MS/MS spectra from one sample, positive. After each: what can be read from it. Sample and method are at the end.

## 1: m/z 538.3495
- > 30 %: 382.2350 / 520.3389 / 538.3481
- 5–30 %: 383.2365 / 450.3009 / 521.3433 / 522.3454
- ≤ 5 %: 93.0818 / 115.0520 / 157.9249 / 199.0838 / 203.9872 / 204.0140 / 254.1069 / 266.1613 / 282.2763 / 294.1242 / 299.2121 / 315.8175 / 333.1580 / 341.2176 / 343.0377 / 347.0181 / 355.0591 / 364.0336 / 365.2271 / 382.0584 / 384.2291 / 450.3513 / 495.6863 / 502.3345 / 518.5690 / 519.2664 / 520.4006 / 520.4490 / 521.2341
Losses from the precursor: H2O to 520.3389. Ranked ion formulas (unconfirmed): C26H53NO8P+, score 0.84. Top candidate: [M+H]+ of C26H52NO8P. Under C26H53NO8P+: fragment formulas: 520.3389 C26H51NO7P+, 450.3009 C22H45NO6P+, 382.2350 C17H37NO6P+. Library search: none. Observed at 6.9 min.

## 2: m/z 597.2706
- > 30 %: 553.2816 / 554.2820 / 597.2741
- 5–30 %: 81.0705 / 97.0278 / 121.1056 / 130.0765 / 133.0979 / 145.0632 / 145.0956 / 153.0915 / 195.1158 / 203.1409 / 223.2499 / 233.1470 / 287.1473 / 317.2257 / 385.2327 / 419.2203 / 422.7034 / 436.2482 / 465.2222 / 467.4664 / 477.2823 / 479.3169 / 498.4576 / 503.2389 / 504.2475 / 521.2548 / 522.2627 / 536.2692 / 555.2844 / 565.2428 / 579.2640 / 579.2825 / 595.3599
Losses from the precursor: CH4O to 565.2428, CO2 to 553.2816. By mass alone: 81.0705 C6H9+. Formula: undetermined. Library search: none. Observed at 7.3 min.

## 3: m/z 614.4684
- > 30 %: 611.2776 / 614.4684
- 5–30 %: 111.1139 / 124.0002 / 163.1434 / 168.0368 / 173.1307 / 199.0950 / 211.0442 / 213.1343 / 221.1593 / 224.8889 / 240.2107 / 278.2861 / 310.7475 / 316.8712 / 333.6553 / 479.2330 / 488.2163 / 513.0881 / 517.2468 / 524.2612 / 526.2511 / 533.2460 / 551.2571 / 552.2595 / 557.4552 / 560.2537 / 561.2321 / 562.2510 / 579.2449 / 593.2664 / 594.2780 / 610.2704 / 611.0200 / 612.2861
By mass alone: 163.1434 C7H19N2O2+. Formula: undetermined. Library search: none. Observed at 7.7 min.

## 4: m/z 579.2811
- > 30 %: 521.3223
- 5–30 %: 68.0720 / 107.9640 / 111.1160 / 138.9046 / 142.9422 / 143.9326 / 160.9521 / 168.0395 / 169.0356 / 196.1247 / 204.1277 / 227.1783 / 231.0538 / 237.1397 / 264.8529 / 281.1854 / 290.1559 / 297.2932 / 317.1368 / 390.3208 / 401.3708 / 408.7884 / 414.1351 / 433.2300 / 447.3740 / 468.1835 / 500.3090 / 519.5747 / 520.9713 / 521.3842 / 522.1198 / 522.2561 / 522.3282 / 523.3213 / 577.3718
By mass alone: 168.0395 C6H6N3O3+, 111.1160 C8H15+. Formula: undetermined. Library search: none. Observed at 9.7 min.

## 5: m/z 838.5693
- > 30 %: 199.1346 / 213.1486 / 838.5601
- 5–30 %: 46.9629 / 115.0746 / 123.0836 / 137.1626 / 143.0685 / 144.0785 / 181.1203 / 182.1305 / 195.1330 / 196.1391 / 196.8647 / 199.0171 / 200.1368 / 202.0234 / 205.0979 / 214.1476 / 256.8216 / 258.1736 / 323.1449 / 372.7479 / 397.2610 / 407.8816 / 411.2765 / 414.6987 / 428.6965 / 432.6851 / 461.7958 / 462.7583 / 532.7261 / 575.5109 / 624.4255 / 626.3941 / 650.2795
Best ion formula, uncertain: C46H80NO12+. Much of the strong signal is not assigned to this ion. Observed at 9.8 min.

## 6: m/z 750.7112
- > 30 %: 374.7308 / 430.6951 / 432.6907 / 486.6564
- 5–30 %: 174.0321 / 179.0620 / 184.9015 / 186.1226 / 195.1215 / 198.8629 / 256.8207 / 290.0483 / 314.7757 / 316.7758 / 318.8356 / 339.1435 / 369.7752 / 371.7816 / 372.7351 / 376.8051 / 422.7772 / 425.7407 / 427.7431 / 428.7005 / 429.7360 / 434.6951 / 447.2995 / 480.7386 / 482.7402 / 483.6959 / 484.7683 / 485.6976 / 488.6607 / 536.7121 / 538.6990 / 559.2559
Best ion formula, uncertain: C51H92NO2+. Much of the strong signal is not assigned to this ion. Observed at 10.3 min.

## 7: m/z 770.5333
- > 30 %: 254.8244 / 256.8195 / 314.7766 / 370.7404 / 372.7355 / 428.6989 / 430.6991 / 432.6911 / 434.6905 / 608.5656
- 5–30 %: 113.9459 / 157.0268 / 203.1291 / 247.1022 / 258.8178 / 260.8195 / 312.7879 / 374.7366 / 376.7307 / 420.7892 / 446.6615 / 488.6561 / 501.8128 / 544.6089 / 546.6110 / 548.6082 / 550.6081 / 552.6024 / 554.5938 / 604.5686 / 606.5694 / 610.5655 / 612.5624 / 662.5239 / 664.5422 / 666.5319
Best ion formula, uncertain: C42H77NO9P+. Much of the strong signal is not assigned to this ion. Observed at 11.7 min.

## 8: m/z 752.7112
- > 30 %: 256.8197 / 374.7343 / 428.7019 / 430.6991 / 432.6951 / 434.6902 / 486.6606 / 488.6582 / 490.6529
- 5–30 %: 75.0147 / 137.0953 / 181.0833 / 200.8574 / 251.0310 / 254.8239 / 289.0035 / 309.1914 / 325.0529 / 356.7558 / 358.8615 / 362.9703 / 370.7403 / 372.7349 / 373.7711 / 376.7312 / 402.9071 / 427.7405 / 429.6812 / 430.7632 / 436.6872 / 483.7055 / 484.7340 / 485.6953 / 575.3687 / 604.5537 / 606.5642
Best ion formula, uncertain: C47H94NO5+. Much of the strong signal is not assigned to this ion. Observed at 12.2 min.

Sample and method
Source: Porites
Acquired on: maXis
Study design: Coral (Porites) samples were collected to allow 3D visualization of the coral metabolome.
Run details: material: coral tissue
Study: 3D Coral Metabolomics
MassIVE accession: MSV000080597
